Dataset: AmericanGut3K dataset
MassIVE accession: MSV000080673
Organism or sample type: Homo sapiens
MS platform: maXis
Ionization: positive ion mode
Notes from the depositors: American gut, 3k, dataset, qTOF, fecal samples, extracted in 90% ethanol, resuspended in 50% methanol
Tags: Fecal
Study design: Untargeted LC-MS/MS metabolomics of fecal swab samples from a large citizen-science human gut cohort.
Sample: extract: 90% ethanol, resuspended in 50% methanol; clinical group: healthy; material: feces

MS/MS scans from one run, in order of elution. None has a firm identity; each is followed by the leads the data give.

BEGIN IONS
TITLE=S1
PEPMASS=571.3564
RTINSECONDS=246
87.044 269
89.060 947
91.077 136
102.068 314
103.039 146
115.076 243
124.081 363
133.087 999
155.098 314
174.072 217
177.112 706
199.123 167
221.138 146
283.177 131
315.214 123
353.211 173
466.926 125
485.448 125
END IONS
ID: Small ions: 115.076 C6H11O2+, 103.039 C4H7O3+, 89.060 C4H9O2+, 87.044 C4H7O2+. Possible markers: 89.060 (polyethylene glycol unit).

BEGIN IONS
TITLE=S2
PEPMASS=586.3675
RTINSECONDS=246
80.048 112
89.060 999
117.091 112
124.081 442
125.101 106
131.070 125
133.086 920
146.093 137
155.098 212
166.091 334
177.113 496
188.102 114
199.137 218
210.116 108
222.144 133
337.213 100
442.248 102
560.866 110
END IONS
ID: Small ions: 117.091 C6H13O2+, 89.060 C4H9O2+. Possible markers: 89.060 (polyethylene glycol unit).

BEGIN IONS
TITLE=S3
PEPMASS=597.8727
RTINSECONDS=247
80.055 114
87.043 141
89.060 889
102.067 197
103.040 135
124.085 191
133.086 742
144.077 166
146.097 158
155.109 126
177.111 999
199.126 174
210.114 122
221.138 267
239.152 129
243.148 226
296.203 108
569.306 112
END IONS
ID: Small ions: 89.060 C4H9O2+, 87.043 C4H7O2+. Possible markers: 89.060 (polyethylene glycol unit).

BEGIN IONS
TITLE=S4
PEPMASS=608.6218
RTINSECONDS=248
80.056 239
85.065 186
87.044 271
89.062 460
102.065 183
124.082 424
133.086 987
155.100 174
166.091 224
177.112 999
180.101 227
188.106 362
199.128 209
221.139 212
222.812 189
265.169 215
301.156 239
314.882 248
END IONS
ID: Small ions: 102.065 C3H8N3O+, 87.044 C4H7O2+, 85.065 C5H9O+.

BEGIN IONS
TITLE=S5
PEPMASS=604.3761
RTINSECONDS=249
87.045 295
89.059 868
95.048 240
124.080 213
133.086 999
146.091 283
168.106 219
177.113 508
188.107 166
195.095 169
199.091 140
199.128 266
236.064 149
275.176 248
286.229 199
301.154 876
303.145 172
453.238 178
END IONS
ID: Small ions: 146.091 C5H12N3O2+, 89.059 C4H9O2+. Possible markers: 89.059 (polyethylene glycol unit).

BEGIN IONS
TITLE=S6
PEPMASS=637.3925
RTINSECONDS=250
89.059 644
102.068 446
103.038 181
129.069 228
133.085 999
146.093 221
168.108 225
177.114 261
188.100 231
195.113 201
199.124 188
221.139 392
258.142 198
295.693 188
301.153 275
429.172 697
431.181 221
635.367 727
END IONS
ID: Small ions: 103.038 C4H7O3+, 89.059 C4H9O2+. Possible markers: 89.059 (polyethylene glycol unit).

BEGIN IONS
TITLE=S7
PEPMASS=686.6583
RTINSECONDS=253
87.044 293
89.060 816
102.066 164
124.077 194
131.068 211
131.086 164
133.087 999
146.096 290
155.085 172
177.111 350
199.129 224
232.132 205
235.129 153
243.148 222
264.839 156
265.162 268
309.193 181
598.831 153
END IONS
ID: Small ions: 155.085 C12H11+, 146.096 C10H12N+, 131.086 C10H11+, 89.060 C4H9O2+, 87.044 C4H7O2+. Possible markers: 89.060 (polyethylene glycol unit).

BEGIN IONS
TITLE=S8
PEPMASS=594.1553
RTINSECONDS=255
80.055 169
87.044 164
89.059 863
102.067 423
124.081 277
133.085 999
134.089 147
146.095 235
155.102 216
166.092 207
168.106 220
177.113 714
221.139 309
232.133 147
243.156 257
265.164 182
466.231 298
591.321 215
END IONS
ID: Small ions: 89.059 C4H9O2+, 87.044 C4H7O2+. Possible markers: 89.059 (polyethylene glycol unit).

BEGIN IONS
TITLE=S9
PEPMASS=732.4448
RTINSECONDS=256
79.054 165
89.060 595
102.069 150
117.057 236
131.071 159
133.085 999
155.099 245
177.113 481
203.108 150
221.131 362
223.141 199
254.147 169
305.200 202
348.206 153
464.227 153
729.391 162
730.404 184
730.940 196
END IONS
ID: Small ions: 131.071 C6H11O3+, 89.060 C4H9O2+, 79.054 C6H7+. Possible markers: 89.060 (polyethylene glycol unit).

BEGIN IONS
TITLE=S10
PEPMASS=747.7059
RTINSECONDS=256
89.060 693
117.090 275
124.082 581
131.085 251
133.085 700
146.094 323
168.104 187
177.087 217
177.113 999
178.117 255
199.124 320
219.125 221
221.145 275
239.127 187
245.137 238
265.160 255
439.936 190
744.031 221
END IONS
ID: Small ions: 131.085 C10H11+, 89.060 C4H9O2+. Possible markers: 89.060 (polyethylene glycol unit).

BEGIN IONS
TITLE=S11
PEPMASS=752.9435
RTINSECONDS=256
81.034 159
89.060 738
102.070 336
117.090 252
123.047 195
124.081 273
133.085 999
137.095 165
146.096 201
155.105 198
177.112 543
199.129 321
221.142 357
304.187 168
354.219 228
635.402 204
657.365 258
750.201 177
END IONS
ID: Small ions: 146.096 C10H12N+, 89.060 C4H9O2+, 81.034 C5H5O+. Possible markers: 89.060 (polyethylene glycol unit).

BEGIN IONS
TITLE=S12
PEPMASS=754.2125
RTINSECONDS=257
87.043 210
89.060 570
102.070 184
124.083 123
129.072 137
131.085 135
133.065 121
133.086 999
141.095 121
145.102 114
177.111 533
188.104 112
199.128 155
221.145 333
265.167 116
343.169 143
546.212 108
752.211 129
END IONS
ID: Small ions: 145.102 C11H13+, 131.085 C10H11+, 89.060 C4H9O2+, 87.043 C4H7O2+. Possible markers: 89.060 (polyethylene glycol unit).

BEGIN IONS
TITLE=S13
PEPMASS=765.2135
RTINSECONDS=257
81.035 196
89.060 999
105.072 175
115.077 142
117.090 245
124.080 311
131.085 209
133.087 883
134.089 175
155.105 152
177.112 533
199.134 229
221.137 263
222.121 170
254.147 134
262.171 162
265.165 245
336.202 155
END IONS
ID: Small ions: 131.085 C10H11+, 89.060 C4H9O2+. Possible markers: 89.060 (polyethylene glycol unit).

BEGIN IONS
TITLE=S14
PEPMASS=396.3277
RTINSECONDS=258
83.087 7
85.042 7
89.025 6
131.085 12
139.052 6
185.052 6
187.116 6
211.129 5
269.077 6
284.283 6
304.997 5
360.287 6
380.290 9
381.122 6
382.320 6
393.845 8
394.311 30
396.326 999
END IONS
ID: Ion formula probably C27H42NO+. A better scan would help confirm this.

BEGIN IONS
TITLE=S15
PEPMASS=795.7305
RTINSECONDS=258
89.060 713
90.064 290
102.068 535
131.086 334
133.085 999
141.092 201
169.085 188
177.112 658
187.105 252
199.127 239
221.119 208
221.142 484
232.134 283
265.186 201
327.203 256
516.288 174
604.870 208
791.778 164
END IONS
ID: Small ions: 131.086 C10H11+, 89.060 C4H9O2+. Possible markers: 89.060 (polyethylene glycol unit).

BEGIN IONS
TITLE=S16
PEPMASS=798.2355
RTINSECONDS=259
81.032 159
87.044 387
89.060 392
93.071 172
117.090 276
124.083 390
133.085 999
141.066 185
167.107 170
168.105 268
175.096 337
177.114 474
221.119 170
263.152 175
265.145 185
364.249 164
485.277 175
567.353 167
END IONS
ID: Small ions: 93.071 C7H9+, 89.060 C4H9O2+, 87.044 C4H7O2+. Possible markers: 89.060 (polyethylene glycol unit).

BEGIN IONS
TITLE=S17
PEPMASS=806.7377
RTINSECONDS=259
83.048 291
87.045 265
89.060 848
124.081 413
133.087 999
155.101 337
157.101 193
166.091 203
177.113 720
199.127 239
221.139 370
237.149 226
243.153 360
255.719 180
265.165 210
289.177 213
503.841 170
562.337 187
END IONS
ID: Small ions: 157.101 C12H13+, 89.060 C4H9O2+. Possible markers: 89.060 (polyethylene glycol unit).

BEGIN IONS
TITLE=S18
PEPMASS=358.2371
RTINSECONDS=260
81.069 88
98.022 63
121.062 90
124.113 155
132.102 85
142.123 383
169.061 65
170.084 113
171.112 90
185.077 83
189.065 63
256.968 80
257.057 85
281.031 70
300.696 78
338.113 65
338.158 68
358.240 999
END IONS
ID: Small ions: 142.123 C8H16NO+, 132.102 C6H14NO2+, 124.113 C8H14N+, 81.069 C6H9+.

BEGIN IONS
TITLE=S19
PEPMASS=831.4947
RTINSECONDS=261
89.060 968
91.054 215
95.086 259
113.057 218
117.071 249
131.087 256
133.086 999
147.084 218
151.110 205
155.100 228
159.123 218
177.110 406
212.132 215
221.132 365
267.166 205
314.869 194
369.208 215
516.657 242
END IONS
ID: Small ions: 95.086 C7H11+, 91.054 C7H7+, 89.060 C4H9O2+. Possible markers: 91.054 (benzyl or tropylium), 89.060 (polyethylene glycol unit).

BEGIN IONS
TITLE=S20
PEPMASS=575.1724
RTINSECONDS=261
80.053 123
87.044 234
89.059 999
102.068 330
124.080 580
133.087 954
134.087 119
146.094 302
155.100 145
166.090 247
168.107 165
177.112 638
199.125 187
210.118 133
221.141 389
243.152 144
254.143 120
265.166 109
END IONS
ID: Small ions: 89.059 C4H9O2+, 87.044 C4H7O2+. Possible markers: 89.059 (polyethylene glycol unit).

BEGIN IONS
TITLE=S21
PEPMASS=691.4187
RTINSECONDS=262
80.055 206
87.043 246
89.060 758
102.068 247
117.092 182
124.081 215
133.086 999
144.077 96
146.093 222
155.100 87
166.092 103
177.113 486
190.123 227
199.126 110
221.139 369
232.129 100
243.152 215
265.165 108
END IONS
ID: Small ions: 117.092 C6H13O2+, 89.060 C4H9O2+, 87.043 C4H7O2+. Possible markers: 89.060 (polyethylene glycol unit).

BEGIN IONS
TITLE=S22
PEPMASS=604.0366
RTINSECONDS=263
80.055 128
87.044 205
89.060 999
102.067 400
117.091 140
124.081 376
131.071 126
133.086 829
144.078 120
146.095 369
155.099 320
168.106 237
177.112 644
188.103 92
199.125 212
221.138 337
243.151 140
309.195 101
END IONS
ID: Small ions: 131.071 C6H11O3+, 117.091 C6H13O2+, 89.060 C4H9O2+, 87.044 C4H7O2+. Possible markers: 89.060 (polyethylene glycol unit).

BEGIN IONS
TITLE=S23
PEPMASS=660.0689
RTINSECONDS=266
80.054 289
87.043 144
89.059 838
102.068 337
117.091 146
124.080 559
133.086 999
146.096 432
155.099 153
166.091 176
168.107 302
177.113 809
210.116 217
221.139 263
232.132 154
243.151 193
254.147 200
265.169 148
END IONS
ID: Small ions: 146.096 C10H12N+, 89.059 C4H9O2+, 87.043 C4H7O2+. Possible markers: 89.059 (polyethylene glycol unit).

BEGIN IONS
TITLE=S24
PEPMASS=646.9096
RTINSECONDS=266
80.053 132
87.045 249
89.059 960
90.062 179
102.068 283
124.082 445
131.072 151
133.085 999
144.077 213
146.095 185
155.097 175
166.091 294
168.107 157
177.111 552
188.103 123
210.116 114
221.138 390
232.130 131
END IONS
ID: Small ions: 89.059 C4H9O2+, 87.045 C4H7O2+. Possible markers: 89.059 (polyethylene glycol unit).

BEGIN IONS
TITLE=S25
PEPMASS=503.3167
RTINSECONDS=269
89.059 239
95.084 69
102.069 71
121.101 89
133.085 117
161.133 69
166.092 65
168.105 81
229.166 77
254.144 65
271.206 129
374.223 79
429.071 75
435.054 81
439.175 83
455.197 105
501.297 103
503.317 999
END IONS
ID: Small ions: 121.101 C9H13+, 89.059 C4H9O2+. Possible markers: 89.059 (polyethylene glycol unit).
